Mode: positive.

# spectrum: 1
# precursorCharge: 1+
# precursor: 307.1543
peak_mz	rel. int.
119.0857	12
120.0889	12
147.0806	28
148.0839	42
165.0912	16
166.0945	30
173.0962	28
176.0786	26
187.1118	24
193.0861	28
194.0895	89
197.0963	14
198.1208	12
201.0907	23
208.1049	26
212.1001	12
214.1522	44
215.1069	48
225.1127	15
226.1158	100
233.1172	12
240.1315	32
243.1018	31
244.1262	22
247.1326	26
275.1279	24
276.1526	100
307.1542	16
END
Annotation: Composition C17H23O5+; not identified further. This scan alone may not settle the call. Some main peaks are unassigned, so the spectrum may be mixed. tR 511 s.

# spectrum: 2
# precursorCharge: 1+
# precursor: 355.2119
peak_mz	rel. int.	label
143.0856	6	C11H11+
157.1013	7	C12H13+ (loss of C7H18O6)
167.0854	6	C13H11+ (loss of C6H20O6)
169.1012	8	C13H13+ (loss of C6H18O6)
171.1168	16	C13H15+ (loss of C6H16O6)
175.0754	6	C11H11O2+ (loss of C8H20O4)
181.1011	13	C14H13+ (loss of C5H18O6)
185.0962	16	C13H13O+ (loss of C6H18O5)
185.1323	9	C14H17+ (loss of C5H14O6)
195.1169	23	C15H15+ (loss of C4H16O6)
197.0961	7
199.1117	23
203.1066	7
213.0940	10
213.1274	64
217.1224	11
223.1118	26	C16H15O+ (loss of C3H16O5)
231.1017	13
231.1381	25
241.1224	83	C16H17O2+ (loss of C3H14O4)
245.1172	12
245.1536	19	C16H21O2+ (loss of C3H10O4)
259.0984	6
259.1330	100	C16H19O3+ (loss of C3H12O3)
273.1127	7
273.1483	38	C17H21O3+ (loss of C2H10O3)
291.1588	43	C17H23O4+ (loss of C2H8O2)
305.1740	25	C18H25O4+ (loss of CH6O2)
END
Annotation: Likely formula C19H30O6 ([M+H]+, ion C19H31O6+). Confidence 0.75. tR 513 s.

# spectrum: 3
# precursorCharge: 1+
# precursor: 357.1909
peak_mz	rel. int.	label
145.1012	4	C11H13+
155.0855	7	C12H11+
159.0805	5	C11H11O+ (loss of C7H18O6)
169.1013	6	C13H13+ (loss of C5H16O7)
173.0961	20	C12H13O+ (loss of C6H16O6)
183.0805	12	C13H11O+ (loss of C5H18O6)
187.1117	11	C13H15O+ (loss of C5H14O6)
189.0910	4	C12H13O2+ (loss of C6H16O5)
197.0961	13
201.0910	27
205.1223	4	C13H17O2+ (loss of C5H12O5)
207.1012	5	C12H15O3+ (loss of C6H14O4)
215.1069	40
219.1018	6
225.0911	12	C15H13O2+ (loss of C3H16O5)
233.1173	18
239.1279	6	C13H19O4+ (loss of C5H10O3)
243.1017	39	C15H15O3+ (loss of C3H14O4)
247.1330	27	C15H19O3+ (loss of C3H10O4)
249.1122	6
251.1278	13	C14H19O4+ (loss of C4H10O3)
257.1175	5	C16H17O3+ (loss of C2H12O4)
261.1122	21	C15H17O4+ (loss of C3H12O3)
265.1434	6	C15H21O4+ (loss of C3H8O3)
275.1278	100	C16H19O4+ (loss of C2H10O3)
293.1384	46	C16H21O5+ (loss of C2H8O2)
307.1540	10	C17H23O5+ (loss of CH6O2)
325.1645	4	C17H25O6+ (loss of CH4O)
END
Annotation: Likely formula C18H28O7 ([M+H]+, ion C18H29O7+). Confidence 0.88. tR 502 s.

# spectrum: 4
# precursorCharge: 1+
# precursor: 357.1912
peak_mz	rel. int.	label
131.0855	9	C10H11+
145.1013	14	C11H13+
155.0858	12	C12H11+
169.1012	20	C13H13+ (loss of C5H16O7)
173.0962	32	C12H13O+ (loss of C6H16O6)
183.0806	12	C13H11O+ (loss of C5H18O6)
187.1119	40	C13H15O+ (loss of C5H14O6)
189.0910	10	C12H13O2+ (loss of C6H16O5)
197.0962	18
201.0912	31
205.1224	15	C13H17O2+ (loss of C5H12O5)
215.1069	79
219.1026	9
219.1380	16	C14H19O2+ (loss of C4H10O5)
225.0915	13	C15H13O2+ (loss of C3H16O5)
229.1224	20	C15H17O2+ (loss of C3H12O5)
233.1174	29
243.1019	53	C15H15O3+ (loss of C3H14O4)
247.1331	73	C15H19O3+ (loss of C3H10O4)
251.1277	11	C14H19O4+ (loss of C4H10O3)
257.1174	9	C16H17O3+ (loss of C2H12O4)
261.1123	27	C15H17O4+ (loss of C3H12O3)
265.1436	9	C15H21O4+ (loss of C3H8O3)
275.1279	100	C16H19O4+ (loss of C2H10O3)
279.1589	9	C16H23O4+ (loss of C2H6O3)
293.1385	69	C16H21O5+ (loss of C2H8O2)
307.1546	14	C17H23O5+ (loss of CH6O2)
311.1499	9	C16H23O6+ (loss of C2H6O)
END
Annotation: Likely formula C18H28O7 ([M+H]+, ion C18H29O7+). Confidence 0.88. tR 524 s.

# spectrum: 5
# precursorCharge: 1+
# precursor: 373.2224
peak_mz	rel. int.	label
101.0597	3
129.0695	3
157.1011	4	C12H13+
167.0853	4
169.1011	6	C13H13+
171.1167	13	C13H15+
175.0753	4	C11H11O2+ (loss of C8H22O5)
181.1010	12	C14H13+ (loss of C5H20O7)
185.0961	8	C13H13O+ (loss of C6H20O6)
185.1323	6	C14H17+ (loss of C5H16O7)
195.1168	18	C15H15+ (loss of C4H18O7)
197.0960	6	C14H13O+ (loss of C5H20O6)
197.1324	3
199.1116	19	C14H15O+ (loss of C5H18O6)
213.1273	54
215.1071	3
217.1223	8
223.1117	28
231.1379	22
241.1223	84	C16H17O2+ (loss of C3H16O5)
245.1535	19	C16H21O2+ (loss of C3H12O5)
255.1379	6	C17H19O2+ (loss of C2H14O5)
259.1329	100	C16H19O3+ (loss of C3H14O4)
263.1643	4
273.1484	47	C17H21O3+ (loss of C2H12O4)
291.1590	60	C17H23O4+ (loss of C2H10O3)
305.1746	34	C18H25O4+ (loss of CH8O3)
323.1853	9	C18H27O5+ (loss of CH6O2)
END
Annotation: Likely formula C19H32O7 ([M+H]+, ion C19H33O7+). Confidence 0.71. tR 513 s.

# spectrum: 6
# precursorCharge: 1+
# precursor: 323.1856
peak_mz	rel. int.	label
129.0698	6	C10H9+ (loss of C8H18O5)
131.0855	6	C10H11+ (loss of C8H16O5)
147.0804	7	C10H11O+ (loss of C8H16O4)
157.1012	9	C12H13+ (loss of C6H14O5)
167.0856	6	C13H11+ (loss of C5H16O5)
169.1012	12	C13H13+ (loss of C5H14O5)
171.1169	25	C13H15+ (loss of C5H12O5)
175.0756	7	C11H11O2+ (loss of C7H16O3)
181.1012	15
185.0963	15
185.1324	13	C14H17+ (loss of C4H10O5)
195.1170	27	C15H15+ (loss of C3H12O5)
197.0962	8
199.1118	29
203.1065	6	C13H15O2+ (loss of C5H12O3)
213.0918	5
213.1275	80	C15H17O+ (loss of C3H10O4)
215.1074	6
217.1225	13	C14H17O2+ (loss of C4H10O3)
223.1119	26	C16H15O+ (loss of C2H12O4)
231.1032	5
231.1382	26	C15H19O2+ (loss of C3H8O3)
241.1225	88	C16H17O2+ (loss of C2H10O3)
245.1537	22	C16H21O2+ (loss of C2H6O3)
259.1331	100	C16H19O3+ (loss of C2H8O2)
273.1486	31	C17H21O3+ (loss of CH6O2)
291.1591	26	C17H23O4+ (loss of CH4O)
305.1746	12	C18H25O4+ (loss of H2O)
END
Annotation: Likely formula C18H26O5 ([M+H]+, ion C18H27O5+). Confidence 0.90. tR 513 s.

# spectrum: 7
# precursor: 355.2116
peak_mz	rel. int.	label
101.0597	6	C5H9O2+
129.0546	5	C6H9O3+
157.1012	7	C12H13+ (loss of C7H18O6)
169.1010	6	C13H13+ (loss of C6H18O6)
171.1167	15	C13H15+ (loss of C6H16O6)
181.1010	19	C14H13+ (loss of C5H18O6)
185.0960	12	C13H13O+ (loss of C6H18O5)
185.1322	6	C14H17+ (loss of C5H14O6)
195.1168	19	C15H15+ (loss of C4H16O6)
197.0961	10
199.1116	25
205.1016	4
213.0939	6
213.1273	42
217.0866	5
217.1221	8
223.1117	46	C16H15O+ (loss of C3H16O5)
231.1026	5
231.1379	19
241.1223	100	C16H17O2+ (loss of C3H14O4)
245.1535	15	C16H21O2+ (loss of C3H10O4)
255.1378	9	C17H19O2+ (loss of C2H12O4)
259.1328	59	C16H19O3+ (loss of C3H12O3)
263.1278	8
273.1484	43	C17H21O3+ (loss of C2H10O3)
291.1228	12
291.1591	30	C17H23O4+ (loss of C2H8O2)
305.1746	24	C18H25O4+ (loss of CH6O2)
END
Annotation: Likely formula C19H30O6 ([M+H]+, ion C19H31O6+). Confidence 0.75. tR 497 s.

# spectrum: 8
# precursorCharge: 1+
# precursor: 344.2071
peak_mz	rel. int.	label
157.1013	14	C12H13+ (loss of C5H17NO6)
161.0961	4	C11H13O+ (loss of C6H17NO5)
171.1169	5	C13H15+ (loss of C4H15NO6)
175.1118	17	C12H15O+ (loss of C5H15NO5)
185.0961	14	C13H13O+ (loss of C4H17NO5)
189.1274	7	C13H17O+ (loss of C4H13NO5)
193.1223	6	C12H17O2+ (loss of C5H13NO4)
199.1118	25	C14H15O+ (loss of C3H15NO5)
203.1067	100
207.1380	13	C13H19O2+ (loss of C4H11NO4)
217.1225	38	C14H17O2+ (loss of C3H13NO4)
221.1533	5	C14H21O2+ (loss of C3H9NO4)
227.1068	22	C15H15O2+ (loss of C2H15NO4)
231.1380	9	C15H19O2+ (loss of C2H11NO4)
235.1330	92	C14H19O3+ (loss of C3H11NO3)
245.1174	37	C15H17O3+ (loss of C2H13NO3)
249.1487	54	C15H21O3+ (loss of C2H9NO3)
253.1434	10	C14H21O4+ (loss of C3H9NO2)
259.1331	16	C16H19O3+ (loss of CH11NO3)
263.1278	6	C15H19O4+ (loss of C2H11NO2)
267.1592	82	C15H23O4+ (loss of C2H7NO2)
277.1436	44	C16H21O4+ (loss of CH9NO2)
281.1748	16	C16H25O4+ (loss of CH5NO2)
291.1595	8	C17H23O4+ (loss of 2 H2O + NH3)
295.1541	12	C16H23O5+ (loss of CH7NO)
309.1698	38	C17H25O5+ (loss of H2O + NH3)
313.1646	13	C16H25O6+ (loss of CH5N)
327.1803	19	C17H27O6+ (loss of NH3)
END
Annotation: Likely formula C17H26O6 ([M+NH4]+, ion C17H30NO6+). Confidence 1.00. tR 505 s.

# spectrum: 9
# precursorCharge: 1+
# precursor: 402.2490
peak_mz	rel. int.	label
137.0596	20	C8H9O2+
173.0966	24	C12H13O+
187.0758	20	C12H11O2+
187.1123	21	C13H15O+
201.0912	26	C13H13O2+
211.1119	24	C15H15O+ (loss of C5H21NO6)
215.1065	34	C14H15O2+ (loss of C6H21NO5)
225.1274	26
229.1229	28
233.1168	29
243.1017	45
243.1384	37
247.1334	26
253.1240	40
257.1535	31	C17H21O2+ (loss of C3H15NO5)
271.1328	51	C17H19O3+ (loss of C3H17NO4)
275.1281	80
275.1634	35	C17H23O3+ (loss of C3H13NO4)
285.1494	33	C18H21O3+ (loss of C2H15NO4)
293.1385	28
303.1588	100	C18H23O4+ (loss of C2H13NO3)
307.1545	56	C17H23O5+ (loss of C3H13NO2)
317.1764	33
325.1663	24
335.1485	21
335.1857	59	C19H27O5+ (loss of CH9NO2)
353.1591	24
402.2514	24	precursor
END
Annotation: Likely formula C20H32O7 ([M+NH4]+, ion C20H36NO7+). This scan alone may not settle the call. Confidence 0.90. tR 508 s.

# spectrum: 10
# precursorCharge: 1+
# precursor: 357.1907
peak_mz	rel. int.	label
105.0698	3
117.0697	6	C9H9+
131.0854	4	C10H11+
145.1011	10	C11H13+
147.0803	8	C10H11O+
155.0854	11	C12H11+
159.1168	4
169.1011	12	C13H13+ (loss of C5H16O7)
173.0960	22	C12H13O+ (loss of C6H16O6)
187.1116	32	C13H15O+ (loss of C5H14O6)
189.0908	6	C12H13O2+ (loss of C6H16O5)
197.0960	9
201.0909	9
203.1066	3
205.1222	15	C13H17O2+ (loss of C5H12O5)
215.1067	66
219.1379	13	C14H19O2+ (loss of C4H10O5)
229.1223	28	C15H17O2+ (loss of C3H12O5)
233.1172	8
243.1016	22	C15H15O3+ (loss of C3H14O4)
247.1328	100	C15H19O3+ (loss of C3H10O4)
257.1171	4	C16H17O3+ (loss of C2H12O4)
261.1121	15	C15H17O4+ (loss of C3H12O3)
275.1276	29	C16H19O4+ (loss of C2H10O3)
279.1587	6	C16H23O4+ (loss of C2H6O3)
293.1382	10	C16H21O5+ (loss of C2H8O2)
307.1538	3
311.1487	6	C16H23O6+ (loss of C2H6O)
END
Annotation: Likely formula C18H28O7 ([M+H]+, ion C18H29O7+). Confidence 0.86. tR 490 s.

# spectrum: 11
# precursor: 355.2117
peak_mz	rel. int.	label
157.1013	15	C12H13+ (loss of C7H18O6)
171.0806	18	C12H11O+ (loss of C7H20O5)
171.1169	25	C13H15+ (loss of C6H16O6)
181.1012	19	C14H13+ (loss of C5H18O6)
185.0962	37	C13H13O+ (loss of C6H18O5)
195.1170	29	C15H15+ (loss of C4H16O6)
199.0754	14
199.1118	34
203.1066	15
213.0923	30
213.1275	92
217.1225	22
223.1121	35	C16H15O+ (loss of C3H16O5)
231.1023	31
231.1380	49
241.0869	15
241.1225	100	C16H17O2+ (loss of C3H14O4)
245.1174	33
245.1540	27	C16H21O2+ (loss of C3H10O4)
259.0972	18
259.1332	96	C16H19O3+ (loss of C3H12O3)
263.1644	13	C16H23O3+ (loss of C3H8O3)
273.1129	18
273.1487	49	C17H21O3+ (loss of C2H10O3)
277.1441	13	C16H21O4+ (loss of C3H10O2)
291.1233	18
291.1594	94	C17H23O4+ (loss of C2H8O2)
305.1752	28	C18H25O4+ (loss of CH6O2)
END
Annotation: Likely formula C19H30O6 ([M+H]+, ion C19H31O6+). Confidence 0.75. tR 503 s.

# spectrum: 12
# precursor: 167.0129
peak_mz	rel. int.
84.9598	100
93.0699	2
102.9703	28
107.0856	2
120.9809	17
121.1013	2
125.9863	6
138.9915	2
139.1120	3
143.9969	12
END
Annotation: Likely inorganic or metal-containing ion. Confidence 0.80. tR 505 s.

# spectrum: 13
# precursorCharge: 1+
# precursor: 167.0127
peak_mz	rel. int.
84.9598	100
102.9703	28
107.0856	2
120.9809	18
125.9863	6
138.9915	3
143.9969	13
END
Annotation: Likely inorganic or metal-containing ion. Confidence 0.80. tR 518 s.

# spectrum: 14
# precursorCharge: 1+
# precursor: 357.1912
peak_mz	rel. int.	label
147.0804	10	C10H11O+
155.0855	7	C12H11+
159.0804	6	C11H11O+ (loss of C7H18O6)
173.0961	31	C12H13O+ (loss of C6H16O6)
175.0753	9	C11H11O2+ (loss of C7H18O5)
179.1066	10	C11H15O2+ (loss of C7H14O5)
183.0804	14	C13H11O+ (loss of C5H18O6)
187.1117	21	C13H15O+ (loss of C5H14O6)
197.0961	18
201.0910	33
205.1224	9	C13H17O2+ (loss of C5H12O5)
207.1015	13	C12H15O3+ (loss of C6H14O4)
215.1068	63
219.1018	8
225.0911	20	C15H13O2+ (loss of C3H16O5)
229.1225	7	C15H17O2+ (loss of C3H12O5)
233.1173	29
239.1278	14	C13H19O4+ (loss of C5H10O3)
243.1017	73	C15H15O3+ (loss of C3H14O4)
247.1329	42	C15H19O3+ (loss of C3H10O4)
251.1275	6	C14H19O4+ (loss of C4H10O3)
257.1172	7	C16H17O3+ (loss of C2H12O4)
261.1122	19	C15H17O4+ (loss of C3H12O3)
265.1434	8	C15H21O4+ (loss of C3H8O3)
275.1278	100	C16H19O4+ (loss of C2H10O3)
279.1589	8	C16H23O4+ (loss of C2H6O3)
293.1383	20	C16H21O5+ (loss of C2H8O2)
307.1540	33	C17H23O5+ (loss of CH6O2)
END
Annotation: Likely formula C18H28O7 ([M+H]+, ion C18H29O7+). Confidence 0.88. tR 508 s.

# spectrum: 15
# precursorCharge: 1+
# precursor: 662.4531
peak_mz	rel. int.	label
86.0966	3	C5H12N+
98.0964	5	C6H12N+
107.0856	2	C8H11+
119.0854	2	C9H11+
122.0601	1	C7H8NO+
124.0760	2	C7H10NO+
124.1124	2	C8H14N+
140.0705	1	C7H10NO2+
147.1167	4	C11H15+
148.0759	6	C9H10NO+
150.1275	2	C10H16N+
152.0706	2	C8H10NO2+
152.1434	2	C10H18N+
159.1168	2	C12H15+
222.1858	1	C14H24NO+
242.1913	2	C17H24N+
244.2061	3	C17H26N+
260.2003	1	C17H26NO+
262.2175	3	C17H28NO+
342.0222	2
393.2911	3	C26H37N2O+
409.2832	4	C23H39NO5+•
411.3007	20	C26H39N2O2+
427.2961	4	C26H39N2O3+
429.3116	15	C26H41N2O3+
626.4326	3	C40H56N3O3+ (loss of 2 H2O)
644.4425	19	C40H58N3O4+ (loss of H2O)
662.4533	100	precursor
END
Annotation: Ion formula probably C40H60N3O5+. Confidence 0.81. tR 520 s.

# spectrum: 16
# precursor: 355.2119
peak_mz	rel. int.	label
99.0805	18	C6H11O+
113.0962	19	C7H13O+
115.0391	13	C5H7O3+
139.1118	14	C9H15O+
157.1019	15	C12H13+ (loss of C7H18O6)
157.1223	35	C9H17O2+ (loss of C10H14O4)
171.1169	31	C13H15+ (loss of C6H16O6)
181.1012	18	C14H13+ (loss of C5H18O6)
185.0965	26	C13H13O+ (loss of C6H18O5)
185.1325	16	C14H17+ (loss of C5H14O6)
195.1170	30	C15H15+ (loss of C4H16O6)
199.1120	36
203.1064	13
213.0927	18
213.1275	88
217.1224	35
223.1121	33	C16H15O+ (loss of C3H16O5)
231.1025	22
231.1382	57
241.1225	97	C16H17O2+ (loss of C3H14O4)
245.1175	15
245.1539	30	C16H21O2+ (loss of C3H10O4)
249.1485	30	C15H21O3+ (loss of C4H10O3)
259.1331	100	C16H19O3+ (loss of C3H12O3)
263.1640	14	C16H23O3+ (loss of C3H8O3)
273.1487	52	C17H21O3+ (loss of C2H10O3)
291.1587	78	C17H23O4+ (loss of C2H8O2)
305.1752	28	C18H25O4+ (loss of CH6O2)
END
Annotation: Likely formula C19H30O6 ([M+H]+, ion C19H31O6+). Confidence 0.74. tR 525 s.

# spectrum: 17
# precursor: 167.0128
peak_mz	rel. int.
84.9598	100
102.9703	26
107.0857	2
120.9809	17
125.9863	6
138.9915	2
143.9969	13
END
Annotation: Likely inorganic or metal-containing ion. Confidence 0.80. tR 523 s.

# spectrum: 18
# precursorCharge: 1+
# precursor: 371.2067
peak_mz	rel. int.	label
131.0855	5	C10H11+
159.1169	7	C12H15+
167.0855	10	C13H11+
169.1012	75	C13H13+
171.1168	7	C13H15+
183.1169	21	C14H15+ (loss of C5H16O7)
185.0961	9	C13H13O+ (loss of C6H18O6)
187.1118	34	C13H15O+ (loss of C6H16O6)
193.1013	12	C15H13+ (loss of C4H18O7)
195.1168	9	C15H15+ (loss of C4H16O7)
201.1273	27	C14H17O+ (loss of C5H14O6)
203.1066	23	C13H15O2+ (loss of C6H16O5)
211.1118	53
215.1069	14
219.1380	14	C14H19O2+ (loss of C5H12O5)
229.1225	100
233.1535	9	C15H21O2+ (loss of C4H10O5)
239.1069	19	C16H15O2+ (loss of C3H16O5)
243.1381	34	C16H19O2+ (loss of C3H12O5)
247.1329	9
257.1173	49	C16H17O3+ (loss of C3H14O4)
261.1486	98	C16H21O3+ (loss of C3H10O4)
271.1328	16	C17H19O3+ (loss of C2H12O4)
275.1281	13	C16H19O4+ (loss of C3H12O3)
289.1436	42	C17H21O4+ (loss of C2H10O3)
293.1750	13	C17H25O4+ (loss of C2H6O3)
307.1539	11	C17H23O5+ (loss of C2H8O2)
321.1705	10	C18H25O5+ (loss of CH6O2)
END
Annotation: Likely formula C19H30O7 ([M+H]+, ion C19H31O7+). Confidence 0.95. tR 521 s.

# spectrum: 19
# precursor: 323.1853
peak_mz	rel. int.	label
101.0597	10	C5H9O2+
143.0858	9	C11H11+ (loss of C7H16O5)
157.1013	13	C12H13+ (loss of C6H14O5)
169.1012	10	C13H13+ (loss of C5H14O5)
171.1169	21	C13H15+ (loss of C5H12O5)
181.1012	18
185.0962	16
185.1325	9	C14H17+ (loss of C4H10O5)
187.1116	7	C13H15O+ (loss of C5H12O4)
189.0913	9	C12H13O2+ (loss of C6H14O3)
195.1169	24	C15H15+ (loss of C3H12O5)
197.0961	10
199.1117	30
203.1070	9	C13H15O2+ (loss of C5H12O3)
213.0930	12
213.1274	59	C15H17O+ (loss of C3H10O4)
217.1224	11	C14H17O2+ (loss of C4H10O3)
223.1119	37	C16H15O+ (loss of C2H12O4)
231.1025	10
231.1379	24	C15H19O2+ (loss of C3H8O3)
241.1224	100	C16H17O2+ (loss of C2H10O3)
245.1173	7	C15H17O3+ (loss of C3H10O2)
245.1536	18	C16H21O2+ (loss of C2H6O3)
259.1330	65	C16H19O3+ (loss of C2H8O2)
273.1484	34	C17H21O3+ (loss of CH6O2)
291.1227	12
291.1589	24	C17H23O4+ (loss of CH4O)
305.1745	15	C18H25O4+ (loss of H2O)
END
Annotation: Likely formula C18H26O5 ([M+H]+, ion C18H27O5+). Confidence 0.90. tR 497 s.

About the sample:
Source given for the study: environmental samples
Mass spectrometer: Q Exactive
Study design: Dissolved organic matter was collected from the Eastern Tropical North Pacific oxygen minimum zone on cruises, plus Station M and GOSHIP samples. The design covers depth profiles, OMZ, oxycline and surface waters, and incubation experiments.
Extract: solid phase extraction (PPL), methanol
Material: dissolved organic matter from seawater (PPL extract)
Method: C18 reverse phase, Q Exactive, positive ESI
Data set: Lab ETNP 2017 and 2018
